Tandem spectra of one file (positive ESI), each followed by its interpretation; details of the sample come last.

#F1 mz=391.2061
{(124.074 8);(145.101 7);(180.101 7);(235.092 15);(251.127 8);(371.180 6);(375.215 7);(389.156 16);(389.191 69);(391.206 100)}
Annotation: Ion formula probably C20H32NaO6+. A better scan would help confirm this. Retention 258 s.

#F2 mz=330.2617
{(95.085 18) [C7H11+];(105.033 22) [C7H5O+];(121.101 16) [C9H13+];(125.060 25) [C7H9O2+];(130.122 100) [C7H16NO+];(144.138 50) [C8H18NO+];(149.060 75) [C9H9O2+];(180.138 19) [C11H18NO+];(198.148 24) [C11H20NO2+];(209.116 49)}
Annotation: Ion formula probably C18H36NO4+. A better scan would help confirm this. Retention 261 s.

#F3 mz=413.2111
{(180.101 16);(197.079 11) [C8H14NaO4+];(290.102 31);(351.140 10);(367.178 12) [C17H28NaO7+];(410.260 11);(411.199 17);(411.231 17);(411.269 15);(413.212 100) [precursor]}
Annotation: Ion formula probably C19H34NaO8+. This ion alone may not settle the call. Retention 262 s.

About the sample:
Sample origin: Homo sapiens
Instrument: impact
Extract: methanol-water (1:1)
Material: feces
Clinical group: healthy
Method: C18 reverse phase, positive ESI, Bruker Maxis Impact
Project: SEED Grants - - Fecal
MassIVE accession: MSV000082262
